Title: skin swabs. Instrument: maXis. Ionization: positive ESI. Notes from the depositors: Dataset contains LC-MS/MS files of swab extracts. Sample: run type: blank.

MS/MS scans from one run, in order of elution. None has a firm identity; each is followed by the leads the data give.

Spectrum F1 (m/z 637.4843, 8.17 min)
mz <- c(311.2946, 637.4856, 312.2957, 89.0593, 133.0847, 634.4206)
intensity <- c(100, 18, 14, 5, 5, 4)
annotation <- c("C20H39O2+", "precursor", NA, NA, NA, NA)
Result: Tentatively CCCCCCCCCCCCCCCCCC(=O)OCCOCCOCCOCCOCCOCCOCCOCCO or a related isomer (C34H68O10, [M+H]+). Class: Fatty Acyls.
Structure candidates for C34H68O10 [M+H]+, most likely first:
CCCCCCCCCCCCCCCCCC(=O)OCCOCCOCCOCCOCCOCCOCCOCCO (0.61)
not listed (0.39)

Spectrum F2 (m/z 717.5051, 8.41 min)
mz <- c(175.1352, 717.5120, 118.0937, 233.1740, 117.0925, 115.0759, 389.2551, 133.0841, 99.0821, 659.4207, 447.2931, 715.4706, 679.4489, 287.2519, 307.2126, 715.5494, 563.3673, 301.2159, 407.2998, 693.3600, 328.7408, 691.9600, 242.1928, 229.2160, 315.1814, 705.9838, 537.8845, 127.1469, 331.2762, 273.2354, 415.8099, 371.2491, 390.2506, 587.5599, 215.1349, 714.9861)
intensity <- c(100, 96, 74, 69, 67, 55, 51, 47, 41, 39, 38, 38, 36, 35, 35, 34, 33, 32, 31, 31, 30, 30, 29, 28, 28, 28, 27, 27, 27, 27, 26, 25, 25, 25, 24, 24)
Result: Fragments with one fitting formula: 127.1469 C9H19+, 117.0925 C6H13O2+, 99.0821 C6H11O+.

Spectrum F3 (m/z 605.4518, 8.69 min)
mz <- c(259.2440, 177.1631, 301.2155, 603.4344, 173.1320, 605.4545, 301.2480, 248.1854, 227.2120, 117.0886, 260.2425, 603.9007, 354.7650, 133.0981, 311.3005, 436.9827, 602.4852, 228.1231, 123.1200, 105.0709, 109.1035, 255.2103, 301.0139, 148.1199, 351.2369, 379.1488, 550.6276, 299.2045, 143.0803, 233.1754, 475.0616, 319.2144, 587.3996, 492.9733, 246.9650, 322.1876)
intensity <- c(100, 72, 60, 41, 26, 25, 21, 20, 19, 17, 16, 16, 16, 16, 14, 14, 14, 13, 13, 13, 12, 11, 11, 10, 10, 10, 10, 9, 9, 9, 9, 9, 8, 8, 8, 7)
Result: Tentative formulas, best first: C35H61N2O6+ (score 0.12, explains 69%).

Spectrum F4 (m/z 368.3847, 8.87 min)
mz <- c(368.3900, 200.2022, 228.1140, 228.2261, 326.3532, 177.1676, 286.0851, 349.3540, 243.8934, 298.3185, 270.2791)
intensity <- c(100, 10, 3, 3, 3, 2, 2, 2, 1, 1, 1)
annotation <- c("precursor", "C12H26NO+", NA, NA, NA, NA, NA, NA, NA, NA, "C17H36NO+")
Result: Likely formula C24H49NO ([M+H]+, ion C24H50NO+).
Structure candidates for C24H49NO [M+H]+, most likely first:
N-dodecyldodecanamide, CCCCCCCCCCCCNC(=O)CCCCCCCCCCC (0.50)
not listed (0.50)

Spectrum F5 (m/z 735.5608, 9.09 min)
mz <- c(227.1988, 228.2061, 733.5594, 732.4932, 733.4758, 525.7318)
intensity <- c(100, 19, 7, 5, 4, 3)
annotation <- c("C14H27O2+", NA, NA, NA, NA, NA)
Result: Ion formula probably C40H79O11+. This ion alone may not settle the call.

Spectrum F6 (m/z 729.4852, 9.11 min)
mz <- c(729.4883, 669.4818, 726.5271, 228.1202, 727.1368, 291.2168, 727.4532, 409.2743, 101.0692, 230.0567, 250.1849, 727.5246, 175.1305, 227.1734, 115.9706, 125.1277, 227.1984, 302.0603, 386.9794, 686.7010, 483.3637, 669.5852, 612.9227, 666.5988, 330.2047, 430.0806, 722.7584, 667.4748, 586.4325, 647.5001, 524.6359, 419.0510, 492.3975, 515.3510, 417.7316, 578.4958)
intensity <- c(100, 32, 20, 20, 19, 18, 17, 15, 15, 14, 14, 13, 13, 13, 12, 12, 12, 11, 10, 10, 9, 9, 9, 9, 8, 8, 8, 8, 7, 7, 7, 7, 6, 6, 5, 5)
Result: Ion formula probably C38H74KO10+. This ion alone may not settle the call. Some main peaks are unassigned, so the spectrum may be mixed.

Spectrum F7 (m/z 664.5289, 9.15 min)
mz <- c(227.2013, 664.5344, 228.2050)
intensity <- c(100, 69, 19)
annotation <- c("C14H27O2+", "precursor", NA)
Result: Likely formula C36H70O9 ([M+NH4]+, ion C36H74NO9+). This scan alone may not settle the call.
Structure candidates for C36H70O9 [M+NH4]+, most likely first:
CCCCCCCCCCCC(=O)OCCOCCOCCOCCOCCOCCOC(=O)CCCCCCCCCCC (0.30)
not listed (0.70)

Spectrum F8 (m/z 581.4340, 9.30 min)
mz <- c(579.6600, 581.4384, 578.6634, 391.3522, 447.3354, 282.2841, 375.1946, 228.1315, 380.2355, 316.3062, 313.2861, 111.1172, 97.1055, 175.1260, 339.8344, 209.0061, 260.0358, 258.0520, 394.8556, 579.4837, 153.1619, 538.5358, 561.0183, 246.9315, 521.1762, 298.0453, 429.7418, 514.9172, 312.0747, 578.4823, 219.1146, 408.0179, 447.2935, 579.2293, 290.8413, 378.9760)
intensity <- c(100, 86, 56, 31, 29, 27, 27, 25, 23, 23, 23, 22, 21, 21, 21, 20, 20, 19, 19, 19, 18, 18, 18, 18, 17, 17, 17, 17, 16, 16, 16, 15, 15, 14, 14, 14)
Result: Fragments with one fitting formula: 153.1619 C11H21+, 111.1172 C8H15+.
